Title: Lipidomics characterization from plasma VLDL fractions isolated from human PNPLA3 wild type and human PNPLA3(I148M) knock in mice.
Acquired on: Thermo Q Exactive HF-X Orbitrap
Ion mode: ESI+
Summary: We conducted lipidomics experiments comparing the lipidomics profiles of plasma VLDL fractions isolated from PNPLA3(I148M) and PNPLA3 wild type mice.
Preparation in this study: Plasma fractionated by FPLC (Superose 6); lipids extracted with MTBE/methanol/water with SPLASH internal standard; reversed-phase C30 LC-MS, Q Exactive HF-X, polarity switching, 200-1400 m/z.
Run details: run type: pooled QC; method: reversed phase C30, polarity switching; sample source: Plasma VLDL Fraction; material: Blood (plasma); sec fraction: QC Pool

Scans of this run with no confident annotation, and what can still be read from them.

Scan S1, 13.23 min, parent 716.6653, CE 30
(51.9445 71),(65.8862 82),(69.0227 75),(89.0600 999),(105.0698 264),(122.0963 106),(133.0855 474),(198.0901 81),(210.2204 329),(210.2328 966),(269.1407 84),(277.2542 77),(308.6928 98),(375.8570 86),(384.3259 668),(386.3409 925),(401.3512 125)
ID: Fragments with one fitting formula: 122.0963 C8H12N+, 105.0698 C8H9+, 89.0600 C4H9O2+. Formula: undetermined. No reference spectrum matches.

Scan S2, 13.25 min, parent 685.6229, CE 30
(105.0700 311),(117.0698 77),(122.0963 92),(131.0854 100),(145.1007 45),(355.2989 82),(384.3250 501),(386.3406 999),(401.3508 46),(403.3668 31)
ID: Tentative composition C44H81N2O3+.

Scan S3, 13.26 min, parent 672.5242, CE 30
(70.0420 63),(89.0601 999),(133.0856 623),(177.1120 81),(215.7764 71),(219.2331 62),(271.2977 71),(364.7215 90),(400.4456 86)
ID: C34H74NO11+; most likely C34H70O11 as [M+NH4]+. No structure assigned. Likely class: Organooxygen compounds.
Structure candidates for C34H70O11 [M+NH4]+, most likely first: CCCCCCCCCCCCCCOCCOCCOCCOCCOCCOCCOCCOCCOCCOCCO: 28%; CCCCCCCCCCCCC(C)OCCOCCOCCOCCOCCOCCOCCOCCOCCOCCO (in silico): 5%; other: 67%
Assigned peaks: m/z 177.1120 C8H17O4+; m/z 133.0856 C6H13O3+; m/z 89.0601 C4H9O2+

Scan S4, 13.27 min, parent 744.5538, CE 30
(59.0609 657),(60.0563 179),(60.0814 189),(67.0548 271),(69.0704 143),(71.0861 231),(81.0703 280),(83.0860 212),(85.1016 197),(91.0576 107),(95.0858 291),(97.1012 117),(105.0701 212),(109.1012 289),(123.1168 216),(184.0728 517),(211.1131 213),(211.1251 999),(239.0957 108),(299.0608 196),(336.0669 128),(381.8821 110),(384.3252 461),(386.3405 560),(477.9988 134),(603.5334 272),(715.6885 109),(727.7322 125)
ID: Tentative composition C41H79NO8P+. Likely class: Glycerophospholipids. The spectrum may be mixed.
Assigned peaks: m/z 603.5334 C39H71O4+; m/z 184.0728 C5H15NO4P+; m/z 123.1168 C9H15+; m/z 109.1012 C8H13+; m/z 105.0701 C8H9+; m/z 97.1012 C7H13+; m/z 95.0858 C7H11+; m/z 85.1016 C6H13+; m/z 83.0860 C6H11+; m/z 81.0703 C6H9+; m/z 71.0861 C5H11+; m/z 69.0704 C5H9+; m/z 67.0548 C5H7+; m/z 60.0814 C3H10N+

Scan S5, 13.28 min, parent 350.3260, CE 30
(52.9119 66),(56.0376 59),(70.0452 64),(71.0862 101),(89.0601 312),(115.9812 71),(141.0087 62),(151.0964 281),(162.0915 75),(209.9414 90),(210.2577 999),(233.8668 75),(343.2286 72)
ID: Tentative composition C19H44NO4+. The call may need more than this one scan. Much of the strong signal is not assigned to this ion.

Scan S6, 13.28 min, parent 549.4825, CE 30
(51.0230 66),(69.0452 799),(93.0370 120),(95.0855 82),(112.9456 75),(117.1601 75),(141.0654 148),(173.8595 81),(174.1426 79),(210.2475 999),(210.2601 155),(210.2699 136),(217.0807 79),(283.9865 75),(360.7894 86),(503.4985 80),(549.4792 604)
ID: Fragments with one fitting formula: 95.0855 C7H11+, 69.0452 C3H5N2+, 51.0230 C4H3+. Formula: undetermined. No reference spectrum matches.

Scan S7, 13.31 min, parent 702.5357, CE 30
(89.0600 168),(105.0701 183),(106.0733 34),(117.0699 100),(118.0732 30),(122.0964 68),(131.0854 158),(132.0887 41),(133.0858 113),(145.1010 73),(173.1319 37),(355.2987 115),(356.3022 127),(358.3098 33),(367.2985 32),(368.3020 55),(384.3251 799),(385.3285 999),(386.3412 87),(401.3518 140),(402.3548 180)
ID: Tentative composition C35H76NO12+. The call may need more than this one scan. The spectrum may be mixed.

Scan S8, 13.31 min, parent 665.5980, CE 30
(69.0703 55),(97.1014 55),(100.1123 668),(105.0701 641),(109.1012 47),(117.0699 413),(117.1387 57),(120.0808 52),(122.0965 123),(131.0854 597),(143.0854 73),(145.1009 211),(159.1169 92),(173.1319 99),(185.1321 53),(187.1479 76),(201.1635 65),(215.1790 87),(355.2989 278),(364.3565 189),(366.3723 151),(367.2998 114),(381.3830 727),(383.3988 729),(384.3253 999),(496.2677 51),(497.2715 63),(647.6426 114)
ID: Fragments with one fitting formula: 159.1169 C12H15+, 145.1009 C11H13+, 143.0854 C11H11+, 131.0854 C10H11+, 122.0965 C8H12N+, 120.0808 C8H10N+, 117.1387 C6H17N2+, 117.0699 C9H9+, 105.0701 C8H9+, 100.1123 C6H14N+, 97.1014 C7H13+, 69.0703 C5H9+. Formula: undetermined. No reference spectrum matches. The spectrum may be mixed.
